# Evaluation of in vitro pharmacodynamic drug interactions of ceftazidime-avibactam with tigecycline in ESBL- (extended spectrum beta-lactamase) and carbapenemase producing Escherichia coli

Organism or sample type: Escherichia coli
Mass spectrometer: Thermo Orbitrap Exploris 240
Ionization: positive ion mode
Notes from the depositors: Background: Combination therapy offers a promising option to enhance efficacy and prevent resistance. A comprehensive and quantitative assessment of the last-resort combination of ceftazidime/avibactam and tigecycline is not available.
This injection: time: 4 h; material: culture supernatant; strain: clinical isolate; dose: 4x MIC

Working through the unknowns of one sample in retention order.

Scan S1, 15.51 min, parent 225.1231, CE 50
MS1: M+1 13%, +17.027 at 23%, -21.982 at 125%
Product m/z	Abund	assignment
58.0651	100	C3H8N+ (loss of C8H9NO3)
168.0691	63
84.0444	54	C4H6NO+ (loss of C7H11NO2)
225.1259	44
86.0966	41	C5H12N+ (loss of C6H5NO3)
196.7789	20
51.9455	17
Annotation?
The ion is C11H17N2O3+. This scan alone may not settle the call. (p = 0.97)

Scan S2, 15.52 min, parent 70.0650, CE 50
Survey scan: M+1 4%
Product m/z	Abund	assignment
70.0651	100	precursor
43.0542	1	C3H7+ (loss of HCN)
41.0384	1	C3H5+ (loss of CH3N)
68.0493	1
Which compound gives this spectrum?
The ion is C4H8N+. (p = 0.99)

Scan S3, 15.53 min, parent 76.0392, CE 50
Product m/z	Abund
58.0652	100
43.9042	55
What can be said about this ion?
Best ion formula, uncertain: C2H6NO2+. This scan alone may not settle the call. Some main peaks are unassigned, so the spectrum may be mixed.

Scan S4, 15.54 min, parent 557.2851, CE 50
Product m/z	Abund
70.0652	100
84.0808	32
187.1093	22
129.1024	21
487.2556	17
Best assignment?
By mass alone: 129.1024 C6H13N2O+, 84.0808 C5H10N+, 70.0652 C4H8N+. Commonly read as 84.0808 (lysine or pipecolate immonium), 70.0652 (proline immonium), though other structures fit.

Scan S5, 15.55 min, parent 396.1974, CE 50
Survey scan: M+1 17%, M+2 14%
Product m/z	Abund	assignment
128.0709	100	C6H10NO2+
145.0973	75	C6H13N2O2+
216.1343	62	C9H18N3O3+ (loss of C6H12O6)
82.0651	51	C5H8N+
Which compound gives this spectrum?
Best ion formula, uncertain: C15H30N3O9+. This scan alone may not settle the call. (p = 0.70)

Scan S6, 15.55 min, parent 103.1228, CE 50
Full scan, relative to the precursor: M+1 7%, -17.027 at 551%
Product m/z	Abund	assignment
86.0964	100	C5H12N+ (loss of NH3)
69.0699	8
77.0391	4
42.9166	3
81.8918	3
59.0397	2
What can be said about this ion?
Likely Cadaverine, NCCCCCN (C5H14N2, [M+H]+). Likely class: Organonitrogen compounds. (p = 0.86).
Structure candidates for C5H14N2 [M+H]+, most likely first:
- Cadaverine, NCCCCCN 0.86
- other 0.14

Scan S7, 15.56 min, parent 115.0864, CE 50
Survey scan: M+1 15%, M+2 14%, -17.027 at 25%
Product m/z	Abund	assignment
70.0650	100	C4H8N+ (loss of CH3NO)
115.0864	10	precursor
76.4268	3
76.8531	2
56.6381	2
Best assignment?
The ion is C5H11N2O+. Likely class: Carboxylic acids and derivatives. This scan alone may not settle the call. (p = 0.98).
Structure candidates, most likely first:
- 3-aminopiperidin-2-one, NC1CCCNC1=O as [M+H]+ 0.31
- Ornithine, NCCCC(N)C(=O)O as [M+H-H2O]+ 0.25
- prolinamide, NC(=O)C1CCCN1 as [M+H]+ 0.06
- other 0.38

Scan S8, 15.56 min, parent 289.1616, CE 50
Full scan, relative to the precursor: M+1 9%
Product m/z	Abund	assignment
70.0650	100	C4H8N+
112.0874	14	C5H10N3+ (loss of C5H11N3O4)
197.8175	12
98.9745	11
Which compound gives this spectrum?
Likely Arg-Gly-Gly, NC(N)=NCCCC(N)C(=O)NCC(=O)NCC(=O)O or a close isomer (C10H20N6O4, [M+H]+). (p = 0.71).
Structure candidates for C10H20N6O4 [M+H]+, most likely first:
- Arg-Gly-Gly, NC(N)=NCCCC(N)C(=O)NCC(=O)NCC(=O)O 0.71
- other 0.29

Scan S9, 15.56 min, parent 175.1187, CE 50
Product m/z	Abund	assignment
70.0650	100	C4H8N+ (loss of C2H7N3O2)
84.0808	44	C5H10N+ (loss of CH5N3O2)
112.0756	40
60.0557	34
60.0445	25	C2H6NO+ (loss of C4H9N3O)
116.0700	15	C5H10NO2+ (loss of CH5N3)
70.0289	14	C3H4NO+ (loss of C3H11N3O)
95.0601	12	C5H7N2+ (loss of CH8N2O2)
116.0341	11
72.0808	11	C4H10N+ (loss of C2H5N3O2)
Best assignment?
Likely Arginine, NC(N)=NCCCC(N)C(=O)O (C6H14N4O2, [M+H]+). Likely class: Carboxylic acids and derivatives. (p = 0.73) The spectrum may be mixed.
Structure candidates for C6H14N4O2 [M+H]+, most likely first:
- Arginine, NC(N)=NCCCC(N)C(=O)O 0.73
- other 0.27

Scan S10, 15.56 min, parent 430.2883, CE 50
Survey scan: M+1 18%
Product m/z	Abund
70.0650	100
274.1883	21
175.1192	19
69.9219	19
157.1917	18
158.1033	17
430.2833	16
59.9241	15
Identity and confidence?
By mass alone: 70.0650 C4H8N+. Commonly read as 70.0650 (proline immonium), though other structures fit.

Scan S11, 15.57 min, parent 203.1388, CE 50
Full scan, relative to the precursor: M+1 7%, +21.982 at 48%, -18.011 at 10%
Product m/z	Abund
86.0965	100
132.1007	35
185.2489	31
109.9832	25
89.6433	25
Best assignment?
Ion C9H19N2O3+, likely [M+H]+ of C9H18N2O3; structure open.

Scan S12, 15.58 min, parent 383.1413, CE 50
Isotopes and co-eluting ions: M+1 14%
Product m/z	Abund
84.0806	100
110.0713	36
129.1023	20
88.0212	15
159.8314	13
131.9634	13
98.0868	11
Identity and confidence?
By mass alone: 129.1023 C6H13N2O+, 110.0713 C5H8N3+, 84.0806 C5H10N+. Commonly read as 110.0713 (histidine immonium), 84.0806 (lysine or pipecolate immonium), though other structures fit.

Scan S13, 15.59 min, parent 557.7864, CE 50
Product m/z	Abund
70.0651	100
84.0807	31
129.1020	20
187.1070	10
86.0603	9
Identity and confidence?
By mass alone: 129.1020 C6H13N2O+, 86.0603 C4H8NO+, 84.0807 C5H10N+, 70.0651 C4H8N+. Commonly read as 84.0807 (lysine or pipecolate immonium), 70.0651 (proline immonium), though other structures fit. The spectrum may be mixed.

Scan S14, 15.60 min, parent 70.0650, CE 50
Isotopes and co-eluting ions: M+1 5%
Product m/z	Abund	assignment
70.0651	100	precursor
43.0542	1	C3H7+ (loss of HCN)
68.0497	1
41.0386	1	C3H5+ (loss of CH3N)
Best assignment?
The ion is C4H8N+. (p = 0.99)

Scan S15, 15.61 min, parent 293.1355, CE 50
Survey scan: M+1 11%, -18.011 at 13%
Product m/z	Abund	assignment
110.0712	100	C5H8N3+ (loss of C7H9N3O3)
156.0768	25	C6H10N3O2+ (loss of C6H7N3O)
83.0605	9	C4H7N2+
93.0443	8	C5H5N2+
100.0389	7	C4H6NO2+ (loss of C8H11N5O)
65.9334	6
Annotation?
Likely His-his, NC(Cc1c[nH]cn1)C(=O)NC(Cc1c[nH]cn1)C(=O)O or a close isomer (C12H16N6O3, [M+H]+). Likely class: Carboxylic acids and derivatives. (p = 0.77).
Structure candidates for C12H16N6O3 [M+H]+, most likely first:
- His-his, NC(Cc1c[nH]cn1)C(=O)NC(Cc1c[nH]cn1)C(=O)O 0.77
- other 0.23

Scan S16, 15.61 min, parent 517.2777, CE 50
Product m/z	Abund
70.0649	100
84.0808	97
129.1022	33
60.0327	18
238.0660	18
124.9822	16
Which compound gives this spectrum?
By mass alone: 129.1022 C6H13N2O+, 84.0808 C5H10N+, 70.0649 C4H8N+. Commonly read as 84.0808 (lysine or pipecolate immonium), 70.0649 (proline immonium), though other structures fit. The spectrum may be mixed.
